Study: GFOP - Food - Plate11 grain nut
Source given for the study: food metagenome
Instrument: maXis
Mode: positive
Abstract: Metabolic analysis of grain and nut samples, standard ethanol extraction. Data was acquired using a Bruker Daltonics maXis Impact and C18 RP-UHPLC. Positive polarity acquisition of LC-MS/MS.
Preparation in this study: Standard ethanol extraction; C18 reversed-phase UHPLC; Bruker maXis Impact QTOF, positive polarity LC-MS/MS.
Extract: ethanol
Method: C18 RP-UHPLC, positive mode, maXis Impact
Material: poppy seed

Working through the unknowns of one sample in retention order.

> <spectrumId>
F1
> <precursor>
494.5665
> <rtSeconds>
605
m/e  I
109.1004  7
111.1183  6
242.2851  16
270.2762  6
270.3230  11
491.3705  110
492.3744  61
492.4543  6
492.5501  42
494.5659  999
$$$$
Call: Best ion formula, uncertain: C34H72N+.

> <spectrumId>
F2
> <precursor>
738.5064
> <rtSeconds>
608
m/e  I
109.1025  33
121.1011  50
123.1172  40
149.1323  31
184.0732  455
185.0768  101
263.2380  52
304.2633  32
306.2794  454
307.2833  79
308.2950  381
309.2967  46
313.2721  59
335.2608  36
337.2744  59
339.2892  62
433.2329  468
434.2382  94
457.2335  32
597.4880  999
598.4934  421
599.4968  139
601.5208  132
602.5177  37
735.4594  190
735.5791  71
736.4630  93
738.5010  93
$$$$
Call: Composition C41H73NO8P+; not identified further.

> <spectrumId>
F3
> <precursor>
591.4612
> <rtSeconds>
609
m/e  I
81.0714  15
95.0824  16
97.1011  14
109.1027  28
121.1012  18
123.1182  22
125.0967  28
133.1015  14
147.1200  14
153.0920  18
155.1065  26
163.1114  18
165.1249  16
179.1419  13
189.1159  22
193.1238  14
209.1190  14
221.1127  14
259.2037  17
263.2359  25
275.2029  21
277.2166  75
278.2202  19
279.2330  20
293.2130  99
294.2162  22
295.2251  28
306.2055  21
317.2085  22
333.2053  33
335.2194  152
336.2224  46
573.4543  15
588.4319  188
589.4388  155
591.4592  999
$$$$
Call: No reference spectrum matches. No confident formula. Small ions: 133.1015 C10H13+, 125.0967 C8H13O+, 121.1012 C9H13+, 97.1011 C7H13+.

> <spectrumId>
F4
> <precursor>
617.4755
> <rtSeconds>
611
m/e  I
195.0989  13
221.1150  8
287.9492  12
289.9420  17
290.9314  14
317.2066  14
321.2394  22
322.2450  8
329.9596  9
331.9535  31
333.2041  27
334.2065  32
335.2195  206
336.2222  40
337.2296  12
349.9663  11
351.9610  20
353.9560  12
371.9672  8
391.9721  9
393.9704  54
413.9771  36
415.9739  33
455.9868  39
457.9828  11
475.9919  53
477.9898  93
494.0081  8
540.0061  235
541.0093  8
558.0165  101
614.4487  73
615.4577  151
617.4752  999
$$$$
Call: Best ion formula, uncertain: C36H66NaO6+.

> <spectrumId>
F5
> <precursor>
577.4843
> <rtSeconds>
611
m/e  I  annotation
83.0881  85
93.0703  87  C7H9+
95.0856  232  C7H11+
97.1014  121  C7H13+
107.0854  140  C8H11+
109.1019  196  C8H13+
121.1018  168  C9H13+
123.1165  139  C9H15+
133.1024  136  C10H13+
135.1169  224  C10H15+
137.0944  99
139.1125  166  C9H15O+
147.1153  166
149.1341  124
151.1092  148
153.1268  86  C10H17O+
155.1089  85
161.1321  147  C12H17+
165.1286  186  C11H17O+
179.1424  81
189.1137  86
231.2132  113
241.1954  140  C18H25+
247.2414  85
249.2221  246  C17H29O+
259.2066  120  C18H27O+
265.2518  305
277.2167  999  C18H29O2+
278.2200  218
295.2269  515  C18H31O3+
296.2352  113
314.2705  92
574.4566  145
574.4927  117
575.4276  184
575.5123  146
$$$$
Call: Composition C36H65O5+; not identified further. A better scan would help confirm this.

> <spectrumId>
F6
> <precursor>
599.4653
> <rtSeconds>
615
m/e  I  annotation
301.2192  7
303.2270  5
317.2076  21
318.2119  5
319.2245  115  C18H32NaO3+
320.2268  23
596.4351  5
597.4510  46
599.4647  999  precursor
$$$$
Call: Likely formula C36H64O5 ([M+Na]+, ion C36H64NaO5+).

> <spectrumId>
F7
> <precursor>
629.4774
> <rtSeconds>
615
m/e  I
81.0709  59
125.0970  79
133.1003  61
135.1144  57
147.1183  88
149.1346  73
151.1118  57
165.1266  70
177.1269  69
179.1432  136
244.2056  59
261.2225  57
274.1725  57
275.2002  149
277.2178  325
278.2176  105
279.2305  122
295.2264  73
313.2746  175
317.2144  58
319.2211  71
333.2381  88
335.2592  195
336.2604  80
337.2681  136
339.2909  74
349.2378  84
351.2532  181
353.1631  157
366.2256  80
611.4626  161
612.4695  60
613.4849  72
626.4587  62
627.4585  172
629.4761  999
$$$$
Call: Best ion formula, uncertain: C39H65O6+. Another ion of the same compound would help confirm this.

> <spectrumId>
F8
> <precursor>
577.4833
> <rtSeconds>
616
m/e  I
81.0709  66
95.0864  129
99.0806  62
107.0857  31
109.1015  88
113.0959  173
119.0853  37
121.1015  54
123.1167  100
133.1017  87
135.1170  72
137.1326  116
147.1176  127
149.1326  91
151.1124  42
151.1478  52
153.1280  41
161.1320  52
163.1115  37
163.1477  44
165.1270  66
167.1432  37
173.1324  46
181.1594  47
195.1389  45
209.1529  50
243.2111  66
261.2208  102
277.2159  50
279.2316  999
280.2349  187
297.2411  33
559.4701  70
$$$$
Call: Best ion formula, uncertain: C36H65O5+.
